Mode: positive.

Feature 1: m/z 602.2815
**tall (40-100%)** 167.0701 [C9H11O3+], 193.0857 [C11H13O3+]
**medium (10-40%)** 163.0751 [C10H11O2+], 355.1544, 387.1801, 405.1903 [C22H29O7+]
**short (0-10%)** 63.9667, 64.0356, 64.9382, 71.9094, 102.0152, 147.0436, 151.0756, 161.0598 [C10H9O2+], 177.0910 [C11H13O2+], 179.0699 [C10H11O3+], 181.0857, 187.0757, 201.0895, 209.0793, 225.0994, 233.1172 [C14H17O3+], 237.1120 [C13H17O4+], 249.1122 [C14H17O4+], 250.1148, 251.1226, 284.2665, 323.1275 [C20H19O4+], 355.1137
Result: [M+NH4]+ of C28H40O13; a weak lead is COc1cc(CC(CO)C(COC2OC(CO)C(O)C(O)C2O)Cc2cc(OC)c(O)c(OC)c2)cc(OC)c1O or something close to it. Class: Lignan glycosides. Confidence 0.51. It comes off at 4.2 min.
Candidates for C28H40O13 [M+NH4]+, with the chance of each: COc1cc(CC(CO)C(COC2OC(CO)C(O)C(O)C2O)Cc2cc(OC)c(O)c(OC)c2)cc(OC)c1O 23% | COCC(Cc1cc(OC)c(O)c(OC)c1)C(COC1OC(CO)C(O)C(O)C1O)Cc1cc(O)c(O)c(OC)c1 4% | COc1cc(CC(CO)C(CO)Cc2cc(OC)c(OC3OC(CO)C(O)C(O)C3O)c(OC)c2)cc(OC)c1O 3% | other 70%

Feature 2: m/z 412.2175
**tall (40-100%)** 155.1065 [C9H15O2+], 201.1117 [C10H17O4+]
**medium (10-40%)** 83.0860 [C6H11+], 85.0288 [C4H5O2+], 97.0288 [C5H5O2+], 109.1016 [C8H13+], 115.0390 [C5H7O3+], 127.0387 [C6H7O3+], 137.0959 [C9H13O+], 145.0495 [C6H9O4+], 163.0600 [C6H11O5+], 165.0908 [C10H13O2+], 173.1171 [C9H17O3+], 183.1013 [C10H15O3+], 327.1422, 345.1539 [C16H25O8+ (CH9NO2 lost)]
**short (0-10%)** 55.0551 [C4H7+], 73.0290 [C3H5O2+], 81.0343 [C5H5O+], 84.0238, 127.1118 [C8H15O+], 133.0494 [C5H9O4+], 193.1947, 278.2814, 283.3058, 293.6793
Result: C17H34NO10+; most likely C17H30O10 as [M+NH4]+. No structure assigned. Class: Fatty Acyls. This scan alone may not settle the call. Confidence 0.88. It comes off at 4.4 min.

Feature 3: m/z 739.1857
**tall (40-100%)** 299.0545 [C16H11O6+]
**medium (10-40%)** 271.0602 [C15H11O5+], 287.0552 [C15H11O6+], 425.0856 [C22H17O9+], 451.1026 [C24H19O9+], 461.1053, 587.1406 [C28H27O14+]
**short (0-10%)** 103.0394, 123.0446 [C7H7O2+], 259.0607 [C14H11O5+], 326.0849, 394.0583, 407.0739, 437.0858 [C23H17O9+], 478.1125, 514.1711, 561.0873 [C25H21O15+], 575.0091, 693.4315
Result: [M+H]+ of C36H34O17; a weak lead is OCC1OC(OC2C3c4c(O)cc(O)cc4OC2(c2ccc(O)c(O)c2)Oc2cc(O)c4c(c23)OC(c2ccc(O)c(O)c2)C(O)C4)C(O)C(O)C1O or something close to it. Class: Flavonoids. Confidence 0.52. It comes off at 4.2 min.
Candidates for C36H34O17 [M+H]+, with the chance of each: OCC1OC(OC2C3c4c(O)cc(O)cc4OC2(c2ccc(O)c(O)c2)Oc2cc(O)c4c(c23)OC(c2ccc(O)c(O)c2)C(O)C4)C(O)C(O)C1O 13% | OCC1OC(Oc2cc(O)c3c(c2)OC2(c4ccc(O)c(O)c4)Oc4cc(O)c5c(c4C3C2O)OC(c2ccc(O)c(O)c2)C(O)C5)C(O)C(O)C1O (in silico) 4% | other 83%

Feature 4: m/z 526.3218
**tall (40-100%)** 85.0288 [C4H5O2+], 123.1168 [C9H15+], 127.0387 [C6H7O3+], 145.0492 [C6H9O4+], 179.1791 [C13H23+], 197.1897 [C13H25O+]
**medium (10-40%)** 73.0290 [C3H5O2+], 95.0857 [C7H11+], 97.0287 [C5H5O2+], 109.1013 [C8H13+], 115.0390 [C5H7O3+], 133.0494 [C5H9O4+], 137.1325 [C10H17+], 163.0599 [C6H11O5+]
**short (0-10%)** 57.0342 [C3H5O+], 69.0340 [C4H5O+], 81.0705 [C6H9+], 83.0860 [C6H11+], 87.0445 [C4H7O2+], 97.1014 [C7H13+], 109.0283 [C6H5O2+], 121.1011, 131.0486, 132.0532, 150.0765 [C5H12NO4+], 162.0666, 163.0727, 177.1637 [C13H21+], 178.1679, 193.0482, 232.2110, 241.0710 [C11H13O6+], 259.0796, 359.2424, 380.7092, 405.4557
Result: [M+NH4]+ of C24H44O11; a weak lead is CC(O)CCC1C(C)CC(OC2OC(COC3OCC(O)(CO)C3O)C(O)C(O)C2O)CC1(C)C or something close to it. Confidence 0.51. It comes off at 4.4 min.

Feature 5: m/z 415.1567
**tall (40-100%)** 353.1563 [C16H26NaO7+ (CH2O3 lost)], 369.1513 [C16H26NaO8+ (CH2O2 lost)], 397.1461 [C17H26NaO9+ (H2O lost)], 415.1562 [precursor]
Result: C17H28NaO10+; most likely C17H28O10 as [M+Na]+. No structure assigned. This scan alone may not settle the call. Confidence 0.91. It comes off at 4.3 min.
Candidates for C17H28O10 [M+Na]+, with the chance of each: C=CC(C)(C)OC1OC(COC(=O)CC(C)(O)CC(=O)O)C(O)C(O)C1O (in silico) 12% | CC(C)=CCOC1OC(COC(=O)CC(C)(O)CC(=O)O)C(O)C(O)C1O (in silico) 4% | other 84%

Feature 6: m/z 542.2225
**tall (40-100%)** 162.0672 [C10H10O2+•], 163.0751 [C10H11O2+], 313.1064, 345.1325 [C19H21O6+]
**medium (10-40%)** 131.0490 [C9H7O+], 165.0544 [C9H9O3+], 363.1432 [C19H23O7+]
**short (0-10%)** 85.0288, 121.0647, 127.0387, 133.8620, 137.0597 [C8H9O2+], 142.1127, 149.0596, 161.0594 [C10H9O2+], 167.0704, 177.0545, 183.0652 [C9H11O4+], 189.0550, 209.0806 [C11H13O4+], 211.0968, 221.0806 [C12H13O4+], 249.0748, 299.0915, 301.1328, 309.0973, 315.1223, 327.1226, 333.1318, 337.0190, 337.1909, 337.2251, 542.2255 [precursor]
Result: [M+NH4]+ of C25H32O12; a weak lead is COc1cc(C2Oc3cc(CCCO)cc(OC4OC(CO)C(O)C(O)C4O)c3OC2CO)ccc1O or something close to it. Class: Lignan glycosides. Confidence 0.51. It comes off at 4.4 min.
Candidates for C25H32O12 [M+NH4]+, with the chance of each: COc1cc(C2Oc3cc(CCCO)cc(OC4OC(CO)C(O)C(O)C4O)c3OC2CO)ccc1O 24% | COc1cc(C2Oc3cc(CCCO)cc(O)c3OC2CO)ccc1OC1OC(CO)C(O)C(O)C1O 4% | other 72%

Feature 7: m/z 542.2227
**tall (40-100%)** 162.0673 [C10H10O2+•], 163.0750 [C10H11O2+], 313.1063, 345.1327 [C19H21O6+]
**medium (10-40%)** 131.0490 [C9H7O+], 165.0542 [C9H9O3+], 363.1425
**short (0-10%)** 74.0969, 85.0287 [C4H5O2+], 85.1086, 137.0597 [C8H9O2+], 138.0908, 145.0492, 147.0439, 149.0596, 161.0592 [C10H9O2+], 167.0703, 177.0544 [C10H9O3+], 179.0691, 183.0650 [C9H11O4+], 189.0535, 195.0648, 209.0802, 221.0806 [C12H13O4+], 249.0743, 259.8657, 281.3342, 299.0912, 309.0957, 314.8898, 327.1209, 333.1314, 375.3517
Result: [M+NH4]+ of C25H32O12; a weak lead is COc1cc(C2Oc3cc(CCCO)cc(OC4OC(CO)C(O)C(O)C4O)c3OC2CO)ccc1O or something close to it. Class: Lignan glycosides. Confidence 0.51. It comes off at 4.4 min.
Candidates for C25H32O12 [M+NH4]+, with the chance of each: COc1cc(C2Oc3cc(CCCO)cc(OC4OC(CO)C(O)C(O)C4O)c3OC2CO)ccc1O 24% | COc1cc(C2Oc3cc(CCCO)cc(O)c3OC2CO)ccc1OC1OC(CO)C(O)C(O)C1O 4% | other 72%

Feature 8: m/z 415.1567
**tall (40-100%)** 353.1563 [C16H26NaO7+ (CH2O3 lost)], 369.1513 [C16H26NaO8+ (CH2O2 lost)], 397.1461 [C17H26NaO9+ (H2O lost)], 415.1564 [precursor]
Result: C17H28NaO10+; most likely C17H28O10 as [M+Na]+. No structure assigned. This scan alone may not settle the call. Confidence 0.91. It comes off at 4.3 min.
Candidates for C17H28O10 [M+Na]+, with the chance of each: C=CC(C)(C)OC1OC(COC(=O)CC(C)(O)CC(=O)O)C(O)C(O)C1O (in silico) 12% | CC(C)=CCOC1OC(COC(=O)CC(C)(O)CC(=O)O)C(O)C(O)C1O (in silico) 4% | other 84%

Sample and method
Source: Cunonia capensis
Instrument: Orbitrap Fusion
Setting: botanical garden, adult live plants
Material: stem
Title: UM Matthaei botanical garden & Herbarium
